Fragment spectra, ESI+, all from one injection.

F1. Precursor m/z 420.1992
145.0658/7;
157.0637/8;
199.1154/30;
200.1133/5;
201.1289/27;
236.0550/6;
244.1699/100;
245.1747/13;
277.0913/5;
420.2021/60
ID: Peaks explained: 244.1699 C16H22NO+, 236.0550 C11H10NO5+, 157.0637 C11H9O+. Tentatively O=C(O)C1OC(Oc2ccc3c(c2)C24CCCCC2C(C3)NCC4)C(O)C(O)C1O or a related isomer (C22H29NO7, [M+H]+). Likely class: Morphinans. Retention time: 1.7 min.
Ranked candidates for C22H29NO7 [M+H]+: O=C(O)C1OC(Oc2ccc3c(c2)C24CCCCC2C(C3)NCC4)C(O)C(O)C1O: 66% | O=C(O)C1OC(Oc2ccc3c(c2)C24CCNC(CC2)CC4CC3)C(O)C(O)C1O: 4% | something else: 30%

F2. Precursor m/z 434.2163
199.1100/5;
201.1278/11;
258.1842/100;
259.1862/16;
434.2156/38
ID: Mass differences fit C6H8O6 to 258.1842. Fragment formulas: 258.1842 C17H24NO+, 201.1278 C14H17O+, 199.1100 C14H15O+. Tentatively dextrorphan O-glucuronide, CN1CCC23CCCCC2C1Cc1ccc(OC2OC(C(=O)O)C(O)C(O)C2O)cc13 or a related isomer (C23H31NO7, [M+H]+). Likely class: Morphinans. Retention time: 1.9 min.
Ranked candidates for C23H31NO7 [M+H]+: dextrorphan O-glucuronide, CN1CCC23CCCCC2C1Cc1ccc(OC2OC(C(=O)O)C(O)C(O)C2O)cc13: 68% | C[N+]1(C2OC(C(=O)[O-])C(O)C(O)C2O)CCC23CCCCC2C1Cc1ccc(O)cc13 (in silico): 3% | something else: 29%

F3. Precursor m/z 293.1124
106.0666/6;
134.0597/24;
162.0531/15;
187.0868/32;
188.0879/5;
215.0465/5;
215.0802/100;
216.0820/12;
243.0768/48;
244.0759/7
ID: Peaks explained: 243.0768 C13H11N2O3+, 215.0802 C12H11N2O2+, 187.0868 C11H11N2O+, 134.0597 C8H8NO+. Ion C14H17N2O5+, likely [M+H]+ of C14H16N2O5; structure open. Retention time: 3.0 min.

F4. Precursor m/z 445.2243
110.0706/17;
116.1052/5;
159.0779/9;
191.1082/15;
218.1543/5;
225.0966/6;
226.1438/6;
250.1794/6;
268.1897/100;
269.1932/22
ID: Best ion formula, uncertain: C21H34NO9+. What was isolated is the M+1 isotope of that ion. Retention time: 3.0 min.

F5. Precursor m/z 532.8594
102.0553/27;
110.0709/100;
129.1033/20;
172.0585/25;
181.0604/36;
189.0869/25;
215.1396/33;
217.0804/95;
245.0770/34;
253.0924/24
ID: Fragments with one fitting formula: 102.0553 C4H8NO2+. Retention time: 3.2 min.

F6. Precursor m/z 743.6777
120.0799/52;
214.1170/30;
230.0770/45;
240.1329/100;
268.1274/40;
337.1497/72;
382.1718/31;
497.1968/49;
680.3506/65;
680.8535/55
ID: Fragments with one fitting formula: 120.0799 C8H10N+. Possible markers: 120.0799 (phenylalanine immonium). Retention time: 3.3 min.

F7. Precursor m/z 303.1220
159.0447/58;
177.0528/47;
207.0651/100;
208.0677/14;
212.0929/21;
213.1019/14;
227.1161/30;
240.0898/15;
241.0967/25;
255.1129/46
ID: Assigned ions: 207.0651 C11H11O4+, 177.0528 C10H9O3+. The ion is C17H19O5+. Much of the strong signal is not assigned to this ion. Retention time: 3.9 min.

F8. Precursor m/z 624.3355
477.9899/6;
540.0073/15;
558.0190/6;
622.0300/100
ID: Best ion formula, uncertain: C32H50NO11+. The call may need more than this one scan. Much of the strong signal is not assigned to this ion. Retention time: 4.2 min.

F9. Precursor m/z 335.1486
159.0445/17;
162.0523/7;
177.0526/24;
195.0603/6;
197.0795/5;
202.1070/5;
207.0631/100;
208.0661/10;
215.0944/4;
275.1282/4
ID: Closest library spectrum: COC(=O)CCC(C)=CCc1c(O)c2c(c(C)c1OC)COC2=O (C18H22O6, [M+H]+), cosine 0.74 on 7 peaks; too weak to name it. Retention time: 4.3 min.

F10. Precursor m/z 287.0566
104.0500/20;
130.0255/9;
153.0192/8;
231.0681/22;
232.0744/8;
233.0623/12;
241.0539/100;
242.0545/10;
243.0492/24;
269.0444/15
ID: Mass differences fit H2O to 269.0444. Fragments with one fitting formula: 104.0500 C7H6N+. Retention time: 4.5 min.

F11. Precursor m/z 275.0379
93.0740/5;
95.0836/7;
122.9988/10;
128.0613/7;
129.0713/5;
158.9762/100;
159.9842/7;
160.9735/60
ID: Fragments: 158.9762 C7H5Cl2+, 122.9988 C7H4Cl+. Best ion formula, uncertain: C16H13Cl2+. Retention time: 4.7 min.

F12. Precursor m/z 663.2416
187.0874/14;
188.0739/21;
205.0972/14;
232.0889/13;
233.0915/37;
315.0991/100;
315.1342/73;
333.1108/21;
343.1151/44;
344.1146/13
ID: [2M+Na]+ of C17H20O6, probably mycophenolic acid, COc1c(C)c2c(c(O)c1CC=C(C)CCC(=O)O)C(=O)OC2. Likely class: Isocoumarans. This ion alone may not settle the call. Retention time: 4.9 min.

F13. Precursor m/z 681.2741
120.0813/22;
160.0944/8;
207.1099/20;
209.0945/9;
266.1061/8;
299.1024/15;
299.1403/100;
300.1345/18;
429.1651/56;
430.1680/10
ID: Fragments with one fitting formula: 120.0813 C8H10N+. Possible markers: 120.0813 (phenylalanine immonium). Retention time: 4.9 min.

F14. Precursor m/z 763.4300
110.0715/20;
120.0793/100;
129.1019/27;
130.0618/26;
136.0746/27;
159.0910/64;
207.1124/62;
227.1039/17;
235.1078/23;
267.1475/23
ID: Fragments with one fitting formula: 159.0910 C10H11N2+. Possible markers: 159.0910 (tryptophan immonium). Retention time: 5.2 min.

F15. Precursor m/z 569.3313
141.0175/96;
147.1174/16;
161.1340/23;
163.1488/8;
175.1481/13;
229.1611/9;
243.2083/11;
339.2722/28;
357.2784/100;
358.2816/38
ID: Fragments: 357.2784 C24H37O2+, 243.2083 C18H27+, 175.1481 C13H19+, 141.0175 C6H5O4+. [M+H]+ of C30H48O10; probably CC(CCC(=O)O)C1CCC2C3C(O)CC4CC(OC5OC(C(=O)O)C(O)C(O)C5O)CCC4(C)C3CCC12C or a near isomer. Likely class: Steroids and steroid derivatives. Retention time: 5.3 min.
Ranked candidates for C30H48O10 [M+H]+: chenodeoxycholoyl-24-O-(beta-glucuronate), CC(CCC(=O)OC1OC(C(=O)O)C(O)C(O)C1O)C1CCC2C3C(O)CC4CC(O)CCC4(C)C3CCC12C: 8% | hyodeoxycholate 6-O-(beta-glucuronate), CC(CCC(=O)O)C1CCC2C3CC(OC4OC(C(=O)O)C(O)C(O)C4O)C4CC(O)CCC4(C)C3CCC12C: 4% | CC(CCC(=O)O)C1CCC2C3C(O)CC4CC(OC5OC(C(=O)O)C(O)C(O)C5O)CCC4(C)C3CCC12C: 3% | something else: 85%

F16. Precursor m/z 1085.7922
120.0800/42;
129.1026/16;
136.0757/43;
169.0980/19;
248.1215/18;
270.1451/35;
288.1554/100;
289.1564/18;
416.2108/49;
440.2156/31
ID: Fragments with one fitting formula: 136.0757 C8H10NO+, 129.1026 C6H13N2O+, 120.0800 C8H10N+. Possible markers: 136.0757 (tyrosine immonium), 120.0800 (phenylalanine immonium). Retention time: 5.6 min.

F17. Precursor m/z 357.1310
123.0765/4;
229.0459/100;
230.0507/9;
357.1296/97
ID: Best ion formula, uncertain: C20H21O6+. Possibly formed in the source. Much of the strong signal is not assigned to this ion. Retention time: 5.7 min.

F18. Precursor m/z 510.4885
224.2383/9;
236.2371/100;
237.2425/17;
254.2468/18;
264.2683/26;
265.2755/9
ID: Probably Cer 32:1;O2, C32H63NO3, as [M+H]+. Retention time: 9.9 min.

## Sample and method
Organism: Homo sapiens
Acquired on: maXis
Study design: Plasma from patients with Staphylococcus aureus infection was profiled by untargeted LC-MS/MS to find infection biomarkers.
Material: plasma
Project: S aureus infection biomarkers
